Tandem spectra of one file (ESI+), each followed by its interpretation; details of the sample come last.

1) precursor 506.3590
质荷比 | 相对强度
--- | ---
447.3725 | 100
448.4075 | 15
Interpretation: Tentative composition C26H53NO6P+. RT = 24.2 min

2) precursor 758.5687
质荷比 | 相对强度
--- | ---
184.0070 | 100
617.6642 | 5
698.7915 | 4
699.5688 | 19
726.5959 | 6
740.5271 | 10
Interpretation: Tentative composition C42H81NO8P+. Likely class: Glycerophospholipids. Confidence 0.88. RT = 24.2 min.
Annotated peaks: 699.5688 C41H80O6P+ (loss of CHNO2)

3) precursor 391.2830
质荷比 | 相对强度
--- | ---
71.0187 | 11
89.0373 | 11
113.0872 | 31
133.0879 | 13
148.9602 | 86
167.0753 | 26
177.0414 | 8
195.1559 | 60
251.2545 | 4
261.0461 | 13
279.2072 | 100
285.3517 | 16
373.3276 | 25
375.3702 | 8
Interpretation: The ion is C24H39O4+. This scan alone may not settle the call. Much of the strong signal is not assigned to this ion. RT = 24.2 min

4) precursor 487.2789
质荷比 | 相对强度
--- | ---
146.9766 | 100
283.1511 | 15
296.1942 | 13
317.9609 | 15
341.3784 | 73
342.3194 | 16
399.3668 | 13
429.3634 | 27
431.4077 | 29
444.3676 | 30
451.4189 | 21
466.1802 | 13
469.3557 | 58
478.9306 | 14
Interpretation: Tentative composition C23H45NaO7P+. This scan alone may not settle the call. Much of the strong signal is not assigned to this ion. RT = 24.2 min

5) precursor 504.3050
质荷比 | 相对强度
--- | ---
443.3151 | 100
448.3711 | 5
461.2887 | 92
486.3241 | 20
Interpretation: The ion is C23H48NNaO7P+. This scan alone may not settle the call. RT = 24.4 min

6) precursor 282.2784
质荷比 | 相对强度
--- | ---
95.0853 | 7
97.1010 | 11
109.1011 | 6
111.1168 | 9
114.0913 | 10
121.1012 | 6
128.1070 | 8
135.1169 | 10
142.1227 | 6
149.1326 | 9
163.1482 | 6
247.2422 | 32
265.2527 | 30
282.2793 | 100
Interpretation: Tentatively the lipid FA 18:1 amide (C18H35NO, [M+H]+). Confidence 0.61. RT = 24.4 min.
Annotated peaks: 282.2793 C18H36NO+ (precursor) | 265.2527 C18H33O+ (loss of NH3) | 247.2422 C18H31+ (loss of H2O + NH3) | 149.1326 C11H17+ | 142.1227 C8H16NO+ | 135.1169 C10H15+ | 128.1070 C7H14NO+ | 121.1012 C9H13+ | 114.0913 C6H12NO+ | 111.1168 C8H15+ | 109.1011 C8H13+ | 97.1010 C7H13+ | 95.0853 C7H11+

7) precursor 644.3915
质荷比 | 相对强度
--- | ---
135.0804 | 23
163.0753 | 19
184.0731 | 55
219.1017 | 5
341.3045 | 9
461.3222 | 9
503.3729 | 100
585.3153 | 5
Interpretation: Precursor loses C2H8NO4P to 503.3729. Low-mass fragments fit 135.0804 C9H11O+. Tentative formulas, best first: C33H59NO9P+ (96% of fragment height). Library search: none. RT = 24.4 min

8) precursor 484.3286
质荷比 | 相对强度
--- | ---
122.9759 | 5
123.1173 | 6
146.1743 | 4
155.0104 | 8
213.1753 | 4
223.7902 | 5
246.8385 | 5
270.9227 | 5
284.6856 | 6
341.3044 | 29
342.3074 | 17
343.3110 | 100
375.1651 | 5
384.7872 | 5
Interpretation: Precursor loses C2H8NO4P to 343.3110. Low-mass fragments fit 123.1173 C9H15+. No formula scored well. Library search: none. RT = 24.5 min

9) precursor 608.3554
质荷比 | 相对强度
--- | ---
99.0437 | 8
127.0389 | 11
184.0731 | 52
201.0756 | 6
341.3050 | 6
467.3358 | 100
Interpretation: Tentative composition C29H55NO10P+. Confidence 0.53. RT = 24.6 min.
Annotated peaks: 467.3358 C27H47O6+ | 341.3050 C21H41O3+ | 201.0756 C9H13O5+ | 184.0731 C5H15NO4P+ | 127.0389 C6H7O3+ | 99.0437 C5H7O2+

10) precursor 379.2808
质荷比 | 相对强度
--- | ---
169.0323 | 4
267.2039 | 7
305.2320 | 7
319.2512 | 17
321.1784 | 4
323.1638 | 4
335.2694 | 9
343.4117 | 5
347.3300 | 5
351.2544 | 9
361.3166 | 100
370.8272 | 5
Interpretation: The ion is C21H40NaO4+. This ion alone may not settle the call. Much of the strong signal is not assigned to this ion. RT = 24.9 min

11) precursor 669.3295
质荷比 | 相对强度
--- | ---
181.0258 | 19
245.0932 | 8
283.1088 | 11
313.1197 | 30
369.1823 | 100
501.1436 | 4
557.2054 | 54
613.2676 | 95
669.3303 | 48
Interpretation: Precursor loses C4H8 to 613.2676. Tentative formulas, best first: C41H46N2NaO5+ (100% of fragment height). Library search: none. RT = 25.0 min

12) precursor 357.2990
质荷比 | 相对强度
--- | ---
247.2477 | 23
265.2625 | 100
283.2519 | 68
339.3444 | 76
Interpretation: Tentative composition C21H41O4+. This ion alone may not settle the call. Much of the strong signal is not assigned to this ion. RT = 25.1 min

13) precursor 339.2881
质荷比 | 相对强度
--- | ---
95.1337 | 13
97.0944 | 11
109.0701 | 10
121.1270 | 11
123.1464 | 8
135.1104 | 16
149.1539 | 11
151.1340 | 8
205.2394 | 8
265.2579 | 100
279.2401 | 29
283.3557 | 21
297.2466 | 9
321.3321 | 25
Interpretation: The ion is C21H39O3+. This scan alone may not settle the call. Much of the strong signal is not assigned to this ion. RT = 25.1 min

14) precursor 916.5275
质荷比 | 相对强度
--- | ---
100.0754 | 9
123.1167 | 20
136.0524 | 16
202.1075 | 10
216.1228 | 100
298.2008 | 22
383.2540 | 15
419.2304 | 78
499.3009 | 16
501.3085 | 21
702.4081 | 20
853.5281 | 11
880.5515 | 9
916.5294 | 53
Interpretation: Low-mass fragments fit 123.1167 C9H15+. No formula scored well. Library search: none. RT = 25.2 min

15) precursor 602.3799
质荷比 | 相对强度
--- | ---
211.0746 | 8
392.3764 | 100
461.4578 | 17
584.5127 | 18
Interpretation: Tentative composition C31H57NO8P+. This scan alone may not settle the call. RT = 25.5 min

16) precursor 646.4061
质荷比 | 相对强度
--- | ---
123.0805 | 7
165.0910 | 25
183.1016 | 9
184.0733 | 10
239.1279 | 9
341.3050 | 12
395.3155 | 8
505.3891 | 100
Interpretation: Tentative composition C33H61NO9P+. Confidence 0.77. RT = 25.5 min.
Annotated peaks: 505.3891 C31H53O5+ | 395.3155 C24H43O4+ | 341.3050 C21H41O3+ | 239.1279 C13H19O4+ | 184.0733 C5H15NO4P+ | 183.1016 C10H15O3+ | 165.0910 C10H13O2+ | 123.0805 C8H11O+

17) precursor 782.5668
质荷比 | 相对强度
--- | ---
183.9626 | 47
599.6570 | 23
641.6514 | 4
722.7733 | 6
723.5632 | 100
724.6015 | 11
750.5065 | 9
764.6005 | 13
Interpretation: Tentative composition C44H81NO8P+. RT = 25.6 min

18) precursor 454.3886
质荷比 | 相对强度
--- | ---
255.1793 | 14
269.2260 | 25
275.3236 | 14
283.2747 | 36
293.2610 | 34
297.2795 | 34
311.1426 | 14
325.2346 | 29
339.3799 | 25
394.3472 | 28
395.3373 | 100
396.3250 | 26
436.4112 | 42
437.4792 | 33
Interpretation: Tentative composition C27H52NO4+. This scan alone may not settle the call. RT = 25.8 min

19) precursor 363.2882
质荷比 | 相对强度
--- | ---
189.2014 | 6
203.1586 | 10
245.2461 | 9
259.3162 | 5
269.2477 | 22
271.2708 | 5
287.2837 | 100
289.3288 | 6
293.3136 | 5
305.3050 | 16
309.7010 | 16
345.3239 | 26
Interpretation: The ion is C23H39O3+. This scan alone may not settle the call. Much of the strong signal is not assigned to this ion. RT = 25.8 min

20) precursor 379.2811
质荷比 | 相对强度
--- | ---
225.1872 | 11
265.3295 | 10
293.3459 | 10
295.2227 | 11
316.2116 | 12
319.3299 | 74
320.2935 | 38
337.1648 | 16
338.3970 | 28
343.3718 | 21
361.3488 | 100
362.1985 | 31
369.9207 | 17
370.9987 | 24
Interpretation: Tentative composition C21H40NaO4+. This ion alone may not settle the call. Much of the strong signal is not assigned to this ion. RT = 25.9 min

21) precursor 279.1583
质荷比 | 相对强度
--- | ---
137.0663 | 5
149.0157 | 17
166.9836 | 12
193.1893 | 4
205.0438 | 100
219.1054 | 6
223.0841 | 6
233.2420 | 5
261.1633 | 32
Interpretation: The ion is C16H23O4+. This scan alone may not settle the call. Much of the strong signal is not assigned to this ion. RT = 26.1 min

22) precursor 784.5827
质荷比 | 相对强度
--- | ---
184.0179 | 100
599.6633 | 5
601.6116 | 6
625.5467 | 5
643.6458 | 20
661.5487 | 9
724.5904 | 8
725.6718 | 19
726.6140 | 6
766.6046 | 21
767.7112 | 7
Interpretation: Tentative composition C44H83NO8P+. Much of the strong signal is not assigned to this ion. RT = 26.1 min

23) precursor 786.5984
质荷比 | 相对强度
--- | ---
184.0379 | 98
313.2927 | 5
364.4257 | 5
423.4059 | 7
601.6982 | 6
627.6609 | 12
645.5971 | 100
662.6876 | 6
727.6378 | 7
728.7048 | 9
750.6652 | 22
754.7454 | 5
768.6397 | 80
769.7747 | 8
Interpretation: Tentative composition C44H85NO8P+. RT = 26.1 min

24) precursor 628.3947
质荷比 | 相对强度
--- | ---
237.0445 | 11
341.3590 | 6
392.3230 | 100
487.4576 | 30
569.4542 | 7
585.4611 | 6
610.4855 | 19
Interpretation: Tentative composition C33H59NO8P+. This ion alone may not settle the call. RT = 26.4 min

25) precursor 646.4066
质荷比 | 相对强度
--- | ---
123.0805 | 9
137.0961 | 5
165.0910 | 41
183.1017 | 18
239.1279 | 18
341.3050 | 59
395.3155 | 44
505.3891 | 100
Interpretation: Tentative composition C33H61NO9P+. Confidence 0.77. RT = 26.5 min.
Annotated peaks: 505.3891 C31H53O5+ | 395.3155 C24H43O4+ | 341.3050 C21H41O3+ | 239.1279 C13H19O4+ | 183.1017 C10H15O3+ | 165.0910 C10H13O2+ | 137.0961 C9H13O+ | 123.0805 C8H11O+

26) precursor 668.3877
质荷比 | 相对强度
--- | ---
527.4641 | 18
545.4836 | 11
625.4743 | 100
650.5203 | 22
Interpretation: Tentative composition C33H60NNaO9P+. This ion alone may not settle the call. Much of the strong signal is not assigned to this ion. RT = 26.6 min

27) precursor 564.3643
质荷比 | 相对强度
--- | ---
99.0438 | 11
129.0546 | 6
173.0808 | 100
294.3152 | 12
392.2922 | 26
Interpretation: Likely formula C28H54NO8P ([M+H]+, ion C28H55NO8P+). Likely class: Glycerophospholipids. Confidence 0.88. RT = 26.7 min.
Annotated peaks: 392.2922 C20H43NO4P+ | 294.3152 C20H40N+ | 173.0808 C8H13O4+ | 129.0546 C6H9O3+ | 99.0438 C5H7O2+

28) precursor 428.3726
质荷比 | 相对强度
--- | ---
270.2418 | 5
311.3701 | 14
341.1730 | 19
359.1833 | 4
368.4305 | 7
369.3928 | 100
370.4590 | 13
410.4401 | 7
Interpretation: Tentative composition C25H50NO4+. Much of the strong signal is not assigned to this ion. RT = 26.8 min

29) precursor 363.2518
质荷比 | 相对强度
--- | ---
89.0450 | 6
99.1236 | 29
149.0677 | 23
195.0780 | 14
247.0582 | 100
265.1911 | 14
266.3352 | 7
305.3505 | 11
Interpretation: Tentative composition C22H35O4+. This scan alone may not settle the call. Much of the strong signal is not assigned to this ion. RT = 26.9 min

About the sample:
Organism or sample type: Papio anubis
Acquired on: LTQ Orbitrap Velos (Thermo Scientific)
Study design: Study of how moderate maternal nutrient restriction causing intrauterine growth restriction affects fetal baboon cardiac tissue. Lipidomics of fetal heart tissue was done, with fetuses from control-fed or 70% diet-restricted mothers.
Material: fetal cardiac tissue
Data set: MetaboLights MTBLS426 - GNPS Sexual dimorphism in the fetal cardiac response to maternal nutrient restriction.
Tags: Papio anubis
MassIVE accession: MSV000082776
